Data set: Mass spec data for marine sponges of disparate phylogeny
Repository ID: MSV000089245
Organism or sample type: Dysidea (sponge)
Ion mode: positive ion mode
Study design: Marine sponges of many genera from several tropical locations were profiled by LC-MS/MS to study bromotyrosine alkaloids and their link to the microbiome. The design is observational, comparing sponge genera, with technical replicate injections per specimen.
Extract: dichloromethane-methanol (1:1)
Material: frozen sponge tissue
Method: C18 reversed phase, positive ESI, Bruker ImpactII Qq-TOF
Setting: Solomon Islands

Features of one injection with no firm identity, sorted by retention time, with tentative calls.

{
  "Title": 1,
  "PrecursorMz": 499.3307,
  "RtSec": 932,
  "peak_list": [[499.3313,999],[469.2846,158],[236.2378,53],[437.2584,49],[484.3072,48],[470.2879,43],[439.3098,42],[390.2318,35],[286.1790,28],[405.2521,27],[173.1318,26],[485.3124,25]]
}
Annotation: Neutral losses: C2H4O2 to 439.3098. Candidate ion formulas, none certain: C33H43N2O2+, score 0.60. The first would be C33H42N2O2 as [M+H]+. Under C33H43N2O2+: main product ions: 469.2846 C31H37N2O2+, 439.3098 C31H39N2+, 437.2584 C30H33N2O+, 405.2521 C26H33N2O2+, 286.1790 C18H24NO2+, 236.2378 C16H30N+, 173.1318 C13H17+.

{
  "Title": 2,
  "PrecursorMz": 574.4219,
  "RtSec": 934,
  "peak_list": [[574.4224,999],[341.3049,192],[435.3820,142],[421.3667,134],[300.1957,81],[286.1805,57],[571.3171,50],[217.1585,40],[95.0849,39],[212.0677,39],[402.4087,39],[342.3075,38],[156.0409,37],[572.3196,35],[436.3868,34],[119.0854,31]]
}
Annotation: Fragments with one fitting formula: 119.0854 C9H11+, 95.0849 C7H11+.

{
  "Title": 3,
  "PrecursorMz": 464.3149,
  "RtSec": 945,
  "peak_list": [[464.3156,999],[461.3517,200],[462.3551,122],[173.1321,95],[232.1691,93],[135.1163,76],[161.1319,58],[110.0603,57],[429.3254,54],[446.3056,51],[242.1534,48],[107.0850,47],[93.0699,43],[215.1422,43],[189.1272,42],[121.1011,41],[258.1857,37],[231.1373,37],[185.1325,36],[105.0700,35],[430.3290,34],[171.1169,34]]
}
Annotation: C30H42NO3+; most likely C30H41NO3 as [M+H]+. No structure assigned. Confidence 0.87.
Peaks:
93.0699 C7H9+
105.0700 C8H9+
107.0850 C8H11+
110.0603 C6H8NO+
161.1319 C12H17+
171.1169 C13H15+
173.1321 C13H17+
185.1325 C14H17+
189.1272 C13H17O+
215.1422 C15H19O+
231.1373 C15H19O2+
232.1691 C15H22NO+
242.1534 C16H20NO+
258.1857 C17H24NO+
446.3056 C30H40NO2+
464.3156 C30H42NO3+ precursor

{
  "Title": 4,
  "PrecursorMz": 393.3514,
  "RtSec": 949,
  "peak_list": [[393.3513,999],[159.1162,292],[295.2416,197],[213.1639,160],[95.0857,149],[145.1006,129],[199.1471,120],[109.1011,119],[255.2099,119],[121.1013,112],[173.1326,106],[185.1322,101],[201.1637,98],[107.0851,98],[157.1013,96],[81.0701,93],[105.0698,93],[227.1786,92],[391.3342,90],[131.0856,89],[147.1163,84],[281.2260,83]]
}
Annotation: Tentative composition C29H45+. Confidence 0.88.
Peaks:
81.0701 C6H9+
95.0857 C7H11+
105.0698 C8H9+
107.0851 C8H11+
109.1011 C8H13+
131.0856 C10H11+
145.1006 C11H13+
147.1163 C11H15+
157.1013 C12H13+
159.1162 C12H15+
173.1326 C13H17+
185.1322 C14H17+
199.1471 C15H19+
201.1637 C15H21+
213.1639 C16H21+
227.1786 C17H23+
255.2099 C19H27+
281.2260 C21H29+
295.2416 C22H31+
393.3513 C29H45+ precursor

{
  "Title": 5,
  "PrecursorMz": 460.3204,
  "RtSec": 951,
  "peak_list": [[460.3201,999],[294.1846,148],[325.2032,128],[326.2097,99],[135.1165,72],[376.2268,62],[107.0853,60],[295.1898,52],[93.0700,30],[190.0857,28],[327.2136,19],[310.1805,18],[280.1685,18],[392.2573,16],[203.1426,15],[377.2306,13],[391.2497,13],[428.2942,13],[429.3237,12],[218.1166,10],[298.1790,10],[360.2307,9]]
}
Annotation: C31H42NO2+; most likely C31H41NO2 as [M+H]+. No structure assigned. Confidence 0.79.
Peaks:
93.0700 C7H9+
107.0853 C8H11+
190.0857 C11H12NO2+
203.1426 C14H19O+
218.1166 C13H16NO2+
280.1685 C19H22NO+
294.1846 C20H24NO+
298.1790 C19H24NO2+
310.1805 C20H24NO2+
325.2032 C21H27NO2+•
326.2097 C21H28NO2+
360.2307 C25H30NO+
376.2268 C25H30NO2+
392.2573 C26H34NO2+
428.2942 C30H38NO+
460.3201 C31H42NO2+ precursor

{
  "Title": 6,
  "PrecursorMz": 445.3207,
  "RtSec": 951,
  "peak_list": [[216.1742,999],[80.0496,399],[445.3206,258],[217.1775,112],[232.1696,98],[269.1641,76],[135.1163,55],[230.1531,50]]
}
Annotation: C30H41N2O+; most likely C30H40N2O as [M+H]+. No structure assigned. Confidence 0.77.
Peaks:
80.0496 C5H6N+
216.1742 C15H22N+
230.1531 C15H20NO+
232.1696 C15H22NO+
269.1641 C17H21N2O+
445.3206 C30H41N2O+ precursor

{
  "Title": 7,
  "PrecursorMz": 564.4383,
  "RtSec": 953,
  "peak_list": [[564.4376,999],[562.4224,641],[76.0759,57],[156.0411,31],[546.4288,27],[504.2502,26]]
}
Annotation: Tentative composition C30H63NO6P+.

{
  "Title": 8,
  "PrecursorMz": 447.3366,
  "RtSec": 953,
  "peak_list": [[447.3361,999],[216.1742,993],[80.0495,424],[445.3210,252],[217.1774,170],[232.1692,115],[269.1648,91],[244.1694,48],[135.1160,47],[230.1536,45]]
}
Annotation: C30H43N2O+; most likely C30H42N2O as [M+H]+. No structure assigned. Confidence 0.80.
Peaks:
80.0495 C5H6N+
216.1742 C15H22N+
230.1536 C15H20NO+
232.1692 C15H22NO+
244.1694 C16H22NO+
269.1648 C17H21N2O+
447.3361 C30H43N2O+ precursor

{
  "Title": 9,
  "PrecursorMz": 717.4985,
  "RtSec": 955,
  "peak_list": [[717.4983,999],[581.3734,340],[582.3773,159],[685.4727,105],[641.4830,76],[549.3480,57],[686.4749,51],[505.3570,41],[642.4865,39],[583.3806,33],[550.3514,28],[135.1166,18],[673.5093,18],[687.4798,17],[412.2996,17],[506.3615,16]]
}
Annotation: Neutral losses: CH4O to 685.4727.

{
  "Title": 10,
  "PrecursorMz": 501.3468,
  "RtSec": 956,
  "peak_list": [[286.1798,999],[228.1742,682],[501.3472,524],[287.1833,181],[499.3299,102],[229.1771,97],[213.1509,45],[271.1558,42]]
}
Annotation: Tentative composition C33H45N2O2+. This ion alone may not settle the call. Confidence 0.54.
Peaks:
228.1742 C16H22N+
286.1798 C18H24NO2+
501.3472 C33H45N2O2+ precursor

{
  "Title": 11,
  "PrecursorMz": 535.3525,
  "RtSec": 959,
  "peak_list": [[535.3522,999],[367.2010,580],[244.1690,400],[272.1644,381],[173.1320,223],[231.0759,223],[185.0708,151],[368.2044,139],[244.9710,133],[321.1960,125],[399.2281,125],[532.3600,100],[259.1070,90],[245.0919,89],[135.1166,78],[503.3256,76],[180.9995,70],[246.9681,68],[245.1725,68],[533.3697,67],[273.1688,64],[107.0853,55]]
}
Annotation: C33H47N2O4+; most likely C33H46N2O4 as [M+H]+. No structure assigned. Confidence 0.79.
Peaks:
107.0853 C8H11+
173.1320 C13H17+
185.0708 C11H9N2O+
231.0759 C12H11N2O3+
244.1690 C16H22NO+
245.0919 C13H13N2O3+
259.1070 C14H15N2O3+
272.1644 C17H22NO2+
321.1960 C21H25N2O+
367.2010 C22H27N2O3+
399.2281 C23H31N2O4+
503.3256 C32H43N2O3+
535.3522 C33H47N2O4+ precursor

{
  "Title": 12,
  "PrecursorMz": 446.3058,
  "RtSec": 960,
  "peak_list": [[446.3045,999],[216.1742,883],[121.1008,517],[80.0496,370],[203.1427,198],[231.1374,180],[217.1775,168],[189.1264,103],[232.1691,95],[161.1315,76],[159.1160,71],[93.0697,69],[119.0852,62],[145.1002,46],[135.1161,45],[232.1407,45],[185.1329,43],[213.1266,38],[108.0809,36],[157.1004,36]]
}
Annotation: Fragments with one fitting formula: 161.1315 C12H17+, 159.1160 C12H15+, 145.1002 C11H13+, 119.0852 C9H11+, 93.0697 C7H9+, 80.0496 C5H6N+. Candidate ion formulas, none certain: C30H40NO2+, score 0.43.

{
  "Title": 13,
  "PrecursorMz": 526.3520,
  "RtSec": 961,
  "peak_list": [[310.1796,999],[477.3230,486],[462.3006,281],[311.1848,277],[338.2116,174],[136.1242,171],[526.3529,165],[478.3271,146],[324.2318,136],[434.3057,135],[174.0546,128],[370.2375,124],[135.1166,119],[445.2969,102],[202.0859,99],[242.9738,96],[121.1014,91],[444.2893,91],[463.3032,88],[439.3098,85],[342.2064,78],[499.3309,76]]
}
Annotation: C32H48NO5+; most likely C32H47NO5 as [M+H]+. No structure assigned. Confidence 0.77.
Peaks:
174.0546 C10H8NO2+
202.0859 C12H12NO2+
310.1796 C20H24NO2+
324.2318 C22H30NO+
338.2116 C22H28NO2+
342.2064 C21H28NO3+
370.2375 C23H32NO3+
434.3057 C29H40NO2+
444.2893 C30H38NO2+
445.2969 C30H39NO2+•
462.3006 C30H40NO3+
477.3230 C31H43NO3+•
526.3529 C32H48NO5+ precursor

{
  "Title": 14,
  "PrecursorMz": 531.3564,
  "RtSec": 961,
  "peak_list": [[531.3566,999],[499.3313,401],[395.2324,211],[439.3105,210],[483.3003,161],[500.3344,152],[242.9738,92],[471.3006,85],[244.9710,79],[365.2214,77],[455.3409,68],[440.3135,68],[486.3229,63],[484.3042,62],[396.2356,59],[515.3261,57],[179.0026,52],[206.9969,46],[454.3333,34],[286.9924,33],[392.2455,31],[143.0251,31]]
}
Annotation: Neutral losses: CH4O to 499.3313.

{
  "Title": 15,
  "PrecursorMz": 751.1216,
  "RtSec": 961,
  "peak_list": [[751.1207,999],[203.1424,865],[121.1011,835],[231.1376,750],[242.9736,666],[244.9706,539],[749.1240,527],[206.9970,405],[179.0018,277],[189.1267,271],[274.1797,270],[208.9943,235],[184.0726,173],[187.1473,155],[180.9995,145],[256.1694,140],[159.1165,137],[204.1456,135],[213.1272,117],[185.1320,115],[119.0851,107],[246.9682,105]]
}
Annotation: Fragments with one fitting formula: 159.1165 C12H15+, 119.0851 C9H11+.

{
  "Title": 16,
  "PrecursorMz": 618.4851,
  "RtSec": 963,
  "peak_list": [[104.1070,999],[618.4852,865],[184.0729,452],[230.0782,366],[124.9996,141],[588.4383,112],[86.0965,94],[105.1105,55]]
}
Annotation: C34H69NO6P+; most likely C34H68NO6P as [M+H]+. No structure assigned. Likely class: Glycerophospholipids. Confidence 0.93.
Peaks:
86.0965 C5H12N+
104.1070 C5H14NO+
124.9996 C2H6O4P+
184.0729 C5H15NO4P+
230.0782 C6H17NO6P+
588.4383 C32H63NO6P+
618.4852 C34H69NO6P+ precursor

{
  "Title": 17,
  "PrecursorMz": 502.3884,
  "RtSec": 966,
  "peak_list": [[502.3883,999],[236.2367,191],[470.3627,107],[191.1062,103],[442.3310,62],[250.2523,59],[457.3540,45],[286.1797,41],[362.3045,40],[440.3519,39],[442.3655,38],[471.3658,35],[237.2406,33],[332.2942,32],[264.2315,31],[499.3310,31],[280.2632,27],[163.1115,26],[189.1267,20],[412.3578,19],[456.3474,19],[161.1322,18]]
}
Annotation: Tentative composition C31H52NO4+. Confidence 0.79.
Peaks:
161.1322 C12H17+
163.1115 C11H15O+
189.1267 C13H17O+
191.1062 C12H15O2+
236.2367 C16H30N+
250.2523 C17H32N+
264.2315 C17H30NO+
280.2632 C18H34NO+
286.1797 C18H24NO2+
332.2942 C22H38NO+
362.3045 C23H40NO2+
412.3578 C28H46NO+
440.3519 C29H46NO2+
442.3310 C28H44NO3+
442.3655 C29H48NO2+
456.3474 C29H46NO3+
457.3540 C29H47NO3+•
470.3627 C30H48NO3+
502.3883 C31H52NO4+ precursor

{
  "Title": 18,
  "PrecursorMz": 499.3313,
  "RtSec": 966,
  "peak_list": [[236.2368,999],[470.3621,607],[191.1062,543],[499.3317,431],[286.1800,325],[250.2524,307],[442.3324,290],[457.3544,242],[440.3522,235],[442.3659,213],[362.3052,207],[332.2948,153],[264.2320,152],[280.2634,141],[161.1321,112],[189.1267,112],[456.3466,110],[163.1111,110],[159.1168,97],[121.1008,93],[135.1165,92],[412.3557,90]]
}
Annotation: Fragments with one fitting formula: 161.1321 C12H17+, 159.1168 C12H15+.

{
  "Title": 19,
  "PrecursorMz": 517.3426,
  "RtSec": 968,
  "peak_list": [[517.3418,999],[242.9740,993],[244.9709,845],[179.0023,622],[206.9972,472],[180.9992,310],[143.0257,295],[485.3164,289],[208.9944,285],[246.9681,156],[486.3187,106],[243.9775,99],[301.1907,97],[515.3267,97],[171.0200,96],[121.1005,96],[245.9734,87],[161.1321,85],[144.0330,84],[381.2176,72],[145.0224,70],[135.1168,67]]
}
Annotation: Neutral losses: CH4O to 485.3164. Fragments with one fitting formula: 161.1321 C12H17+.

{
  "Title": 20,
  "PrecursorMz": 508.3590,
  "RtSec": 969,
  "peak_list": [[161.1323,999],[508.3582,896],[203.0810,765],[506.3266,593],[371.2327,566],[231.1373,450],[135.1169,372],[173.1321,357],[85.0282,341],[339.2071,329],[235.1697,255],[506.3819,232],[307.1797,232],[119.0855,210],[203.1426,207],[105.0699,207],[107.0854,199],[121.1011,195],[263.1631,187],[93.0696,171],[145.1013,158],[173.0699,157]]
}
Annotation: Fragments with one fitting formula: 173.1321 C13H17+, 161.1323 C12H17+, 145.1013 C11H13+, 119.0855 C9H11+, 107.0854 C8H11+, 105.0699 C8H9+, 93.0696 C7H9+, 85.0282 C4H5O2+.

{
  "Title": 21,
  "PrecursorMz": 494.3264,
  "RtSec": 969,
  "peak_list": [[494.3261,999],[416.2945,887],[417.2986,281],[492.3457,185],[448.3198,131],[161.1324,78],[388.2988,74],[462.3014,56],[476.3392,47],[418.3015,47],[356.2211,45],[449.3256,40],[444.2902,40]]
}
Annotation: Tentative composition C31H44NO4+. Confidence 0.81.
Peaks:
161.1324 C12H17+
356.2211 C22H30NO3+
388.2988 C28H38N+
416.2945 C29H38NO+
444.2902 C30H38NO2+
448.3198 C30H42NO2+
462.3014 C30H40NO3+
494.3261 C31H44NO4+ precursor

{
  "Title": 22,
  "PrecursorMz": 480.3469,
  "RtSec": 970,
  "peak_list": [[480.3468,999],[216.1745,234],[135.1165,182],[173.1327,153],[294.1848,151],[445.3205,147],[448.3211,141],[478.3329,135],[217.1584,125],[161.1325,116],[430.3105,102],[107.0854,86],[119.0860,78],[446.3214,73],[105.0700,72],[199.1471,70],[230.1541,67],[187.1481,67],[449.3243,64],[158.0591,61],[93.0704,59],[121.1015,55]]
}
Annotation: Tentative composition C31H46NO3+. Confidence 0.60.
Structure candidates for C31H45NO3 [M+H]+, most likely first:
C=C(C)C1CCC2(C)C(C(=O)C=C3C4CC(C)(C(=O)OC)CCC4(C)CCC32C)C1(C)CCC#N, p=0.20
C=C(C=O)C1CCC2(C)C(CC=C3C4C(C)C(C)CCC4(C(=O)OC)CCC32C)C1(C)CCC#N, p=0.05
C=C(C)C1CCC2(C(=O)O)CCC3(C)C(CCC4C5(C)Cc6cnoc6C(C)(C)C5CCC43C)C12, p=0.04
something else, p=0.71
Peaks:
93.0704 C7H9+
105.0700 C8H9+
107.0854 C8H11+
119.0860 C9H11+
158.0591 C10H8NO+
161.1325 C12H17+
173.1327 C13H17+
187.1481 C14H19+
199.1471 C15H19+
216.1745 C15H22N+
217.1584 C15H21O+
230.1541 C15H20NO+
294.1848 C20H24NO+
430.3105 C30H40NO+
448.3211 C30H42NO2+
480.3468 C31H46NO3+ precursor
